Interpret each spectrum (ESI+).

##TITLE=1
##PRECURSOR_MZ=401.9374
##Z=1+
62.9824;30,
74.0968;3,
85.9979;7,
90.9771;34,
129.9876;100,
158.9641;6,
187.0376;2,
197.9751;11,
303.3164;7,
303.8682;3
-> Likely inorganic or metal-containing ion. Estimated probability 0.80. Observed at 13.3 min.

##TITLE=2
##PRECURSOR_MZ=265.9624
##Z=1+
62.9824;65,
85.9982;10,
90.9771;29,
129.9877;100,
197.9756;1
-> Likely inorganic or metal-containing ion. Estimated probability 0.80. Observed at 13.3 min.

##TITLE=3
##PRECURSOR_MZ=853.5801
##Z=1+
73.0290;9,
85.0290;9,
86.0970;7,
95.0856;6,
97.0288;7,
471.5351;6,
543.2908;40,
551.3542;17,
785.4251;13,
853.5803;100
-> Fragments with one fitting formula: 97.0288 C5H5O2+, 95.0856 C7H11+, 86.0970 C5H12N+, 85.0290 C4H5O2+, 73.0290 C3H5O2+. Often a marker: 86.0970 (leucine or isoleucine immonium); isomers are possible. No formula scored well. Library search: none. Observed at 13.3 min.

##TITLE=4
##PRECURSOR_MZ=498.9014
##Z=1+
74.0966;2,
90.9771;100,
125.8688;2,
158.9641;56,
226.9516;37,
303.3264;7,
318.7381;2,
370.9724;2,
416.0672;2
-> Probably not a sample metabolite as such: salt cluster ion, C7H3O10F6Na6+. Estimated probability 0.96. Observed at 13.3 min.

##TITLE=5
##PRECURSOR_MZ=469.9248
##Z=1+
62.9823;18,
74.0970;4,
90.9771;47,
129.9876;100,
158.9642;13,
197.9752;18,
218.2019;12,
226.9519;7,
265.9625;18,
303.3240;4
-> Likely inorganic or metal-containing ion. Estimated probability 0.80. Observed at 13.4 min.

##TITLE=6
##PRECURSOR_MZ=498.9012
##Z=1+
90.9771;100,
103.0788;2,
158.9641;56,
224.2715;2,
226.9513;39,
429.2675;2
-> Probably not a sample metabolite as such: salt cluster ion, C7H3O10F6Na6+. Estimated probability 0.96. Observed at 13.4 min.

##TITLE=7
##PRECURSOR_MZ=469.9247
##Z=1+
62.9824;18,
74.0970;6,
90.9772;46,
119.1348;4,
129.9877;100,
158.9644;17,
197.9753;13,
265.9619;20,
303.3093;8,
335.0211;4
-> Likely inorganic or metal-containing ion. Estimated probability 0.80. Observed at 13.5 min.

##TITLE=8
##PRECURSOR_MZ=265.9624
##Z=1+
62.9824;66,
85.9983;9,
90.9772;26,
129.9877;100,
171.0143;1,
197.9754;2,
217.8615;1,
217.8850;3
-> Likely inorganic or metal-containing ion. Estimated probability 0.80. Observed at 13.5 min.

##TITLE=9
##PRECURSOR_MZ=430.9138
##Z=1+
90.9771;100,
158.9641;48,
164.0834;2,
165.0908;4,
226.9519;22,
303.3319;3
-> Probably not a sample metabolite as such: salt cluster ion, C6H6O12Na7+. Estimated probability 0.84. Observed at 13.5 min.

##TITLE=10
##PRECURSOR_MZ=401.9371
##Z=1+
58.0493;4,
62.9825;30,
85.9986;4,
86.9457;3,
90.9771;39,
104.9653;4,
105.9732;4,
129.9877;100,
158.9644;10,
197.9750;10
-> Likely inorganic or metal-containing ion. Estimated probability 0.80. Observed at 13.5 min.

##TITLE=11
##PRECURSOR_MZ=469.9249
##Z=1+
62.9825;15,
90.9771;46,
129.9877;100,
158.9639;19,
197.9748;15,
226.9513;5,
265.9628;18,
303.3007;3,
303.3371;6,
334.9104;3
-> Likely inorganic or metal-containing ion. Estimated probability 0.80. Observed at 13.6 min.

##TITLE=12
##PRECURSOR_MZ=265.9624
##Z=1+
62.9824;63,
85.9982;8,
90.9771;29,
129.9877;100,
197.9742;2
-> Likely inorganic or metal-containing ion. Estimated probability 0.80. Observed at 13.6 min.

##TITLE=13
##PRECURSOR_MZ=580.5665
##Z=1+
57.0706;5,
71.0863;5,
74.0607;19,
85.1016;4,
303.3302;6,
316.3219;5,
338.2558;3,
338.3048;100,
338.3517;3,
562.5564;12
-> Ion C37H74NO3+, likely [M+H]+ of C37H73NO3; structure open. Observed at 13.6 min.

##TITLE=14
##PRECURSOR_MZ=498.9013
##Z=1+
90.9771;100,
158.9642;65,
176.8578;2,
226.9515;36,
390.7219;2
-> Probably not a sample metabolite as such: salt cluster ion, C7H3O10F6Na6+. Estimated probability 0.96. Observed at 13.6 min.

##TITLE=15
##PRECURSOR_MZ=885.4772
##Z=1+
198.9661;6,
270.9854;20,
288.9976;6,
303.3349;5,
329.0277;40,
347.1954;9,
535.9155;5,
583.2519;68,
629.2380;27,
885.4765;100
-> No formula scored well. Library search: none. Observed at 13.6 min.

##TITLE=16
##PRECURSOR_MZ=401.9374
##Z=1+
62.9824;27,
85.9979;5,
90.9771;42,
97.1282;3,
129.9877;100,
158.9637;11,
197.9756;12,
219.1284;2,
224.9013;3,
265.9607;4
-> Likely inorganic or metal-containing ion. Estimated probability 0.80. Observed at 13.6 min.

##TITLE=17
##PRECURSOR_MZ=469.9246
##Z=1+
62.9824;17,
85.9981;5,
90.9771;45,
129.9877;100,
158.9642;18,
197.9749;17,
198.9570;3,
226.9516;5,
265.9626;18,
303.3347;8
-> Likely inorganic or metal-containing ion. Estimated probability 0.80. Observed at 13.7 min.

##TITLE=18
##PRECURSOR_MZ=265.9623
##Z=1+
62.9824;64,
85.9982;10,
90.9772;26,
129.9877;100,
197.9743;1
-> Likely inorganic or metal-containing ion. Estimated probability 0.80. Observed at 13.7 min.

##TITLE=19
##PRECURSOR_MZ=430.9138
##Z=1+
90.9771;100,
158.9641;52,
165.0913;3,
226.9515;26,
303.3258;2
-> Probably not a sample metabolite as such: salt cluster ion, C6H6O12Na7+. Estimated probability 0.84. Observed at 13.7 min.

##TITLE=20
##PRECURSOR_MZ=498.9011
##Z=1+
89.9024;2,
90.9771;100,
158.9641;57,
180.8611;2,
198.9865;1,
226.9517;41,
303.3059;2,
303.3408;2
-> Probably not a sample metabolite as such: salt cluster ion, C7H3O10F6Na6+. Estimated probability 0.96. Observed at 13.7 min.

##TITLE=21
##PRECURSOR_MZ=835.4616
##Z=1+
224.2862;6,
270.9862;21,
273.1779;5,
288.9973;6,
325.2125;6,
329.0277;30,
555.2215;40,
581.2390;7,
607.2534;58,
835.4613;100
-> No formula scored well. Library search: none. Observed at 13.7 min.

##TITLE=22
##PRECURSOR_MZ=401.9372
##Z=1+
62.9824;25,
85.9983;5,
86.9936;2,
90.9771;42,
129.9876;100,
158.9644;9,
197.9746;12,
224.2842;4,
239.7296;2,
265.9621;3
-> Likely inorganic or metal-containing ion. Estimated probability 0.80. Observed at 13.7 min.

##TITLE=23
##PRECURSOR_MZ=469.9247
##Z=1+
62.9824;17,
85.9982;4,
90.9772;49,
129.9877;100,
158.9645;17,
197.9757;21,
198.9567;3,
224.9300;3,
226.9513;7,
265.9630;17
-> Likely inorganic or metal-containing ion. Estimated probability 0.80. Observed at 13.7 min.

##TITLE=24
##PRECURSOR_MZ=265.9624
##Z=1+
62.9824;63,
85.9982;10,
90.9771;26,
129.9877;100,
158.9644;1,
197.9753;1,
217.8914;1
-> Likely inorganic or metal-containing ion. Estimated probability 0.80. Observed at 13.8 min.

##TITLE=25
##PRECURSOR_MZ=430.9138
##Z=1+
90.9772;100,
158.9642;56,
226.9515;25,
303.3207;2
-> Probably not a sample metabolite as such: salt cluster ion, C6H6O12Na7+. Estimated probability 0.84. Observed at 13.8 min.

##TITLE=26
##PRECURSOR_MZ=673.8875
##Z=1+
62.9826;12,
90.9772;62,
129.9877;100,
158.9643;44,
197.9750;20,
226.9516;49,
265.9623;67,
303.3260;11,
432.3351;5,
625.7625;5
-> Likely inorganic or metal-containing ion. Estimated probability 0.80. Observed at 13.8 min.

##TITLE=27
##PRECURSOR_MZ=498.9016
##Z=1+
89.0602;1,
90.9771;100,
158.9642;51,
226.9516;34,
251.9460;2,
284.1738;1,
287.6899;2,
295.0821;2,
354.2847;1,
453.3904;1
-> Probably not a sample metabolite as such: salt cluster ion, C7H3O10F6Na6+. Estimated probability 0.96. Observed at 13.8 min.

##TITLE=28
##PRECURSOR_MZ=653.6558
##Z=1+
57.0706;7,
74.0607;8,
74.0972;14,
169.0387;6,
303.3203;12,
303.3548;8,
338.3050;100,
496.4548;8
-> Fragments with one fitting formula: 74.0972 C4H12N+, 74.0607 C3H8NO+. No formula scored well. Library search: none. Observed at 13.8 min.

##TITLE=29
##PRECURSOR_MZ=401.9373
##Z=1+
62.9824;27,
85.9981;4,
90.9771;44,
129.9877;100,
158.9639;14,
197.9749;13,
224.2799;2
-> Likely inorganic or metal-containing ion. Estimated probability 0.80. Observed at 13.8 min.

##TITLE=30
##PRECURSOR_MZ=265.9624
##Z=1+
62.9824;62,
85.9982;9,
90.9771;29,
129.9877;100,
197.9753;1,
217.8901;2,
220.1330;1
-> Likely inorganic or metal-containing ion. Estimated probability 0.80. Observed at 13.9 min.

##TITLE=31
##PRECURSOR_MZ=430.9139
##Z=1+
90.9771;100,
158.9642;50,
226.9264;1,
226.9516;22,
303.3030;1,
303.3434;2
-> Probably not a sample metabolite as such: salt cluster ion, C6H6O12Na7+. Estimated probability 0.84. Observed at 13.9 min.

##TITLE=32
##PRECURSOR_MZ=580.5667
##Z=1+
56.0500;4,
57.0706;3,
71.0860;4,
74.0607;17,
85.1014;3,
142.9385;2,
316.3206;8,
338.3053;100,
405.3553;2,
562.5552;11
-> Ion C37H74NO3+, likely [M+H]+ of C37H73NO3; structure open. Observed at 13.9 min.

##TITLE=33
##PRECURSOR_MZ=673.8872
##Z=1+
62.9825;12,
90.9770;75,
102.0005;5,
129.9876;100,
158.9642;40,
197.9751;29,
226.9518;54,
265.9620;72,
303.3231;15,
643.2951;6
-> Likely inorganic or metal-containing ion. Estimated probability 0.80. Observed at 13.9 min.

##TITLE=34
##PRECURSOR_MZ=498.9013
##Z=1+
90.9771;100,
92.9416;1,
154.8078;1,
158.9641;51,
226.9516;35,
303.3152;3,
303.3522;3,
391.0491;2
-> Probably not a sample metabolite as such: salt cluster ion, C7H3O10F6Na6+. Estimated probability 0.96. Observed at 13.9 min.

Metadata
Sample origin: Porphyra
Instrument: Q Exactive HF
Preparation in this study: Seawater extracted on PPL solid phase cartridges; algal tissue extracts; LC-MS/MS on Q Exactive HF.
This injection: setting: kelp forest site 2; material: algal tissue extract
Data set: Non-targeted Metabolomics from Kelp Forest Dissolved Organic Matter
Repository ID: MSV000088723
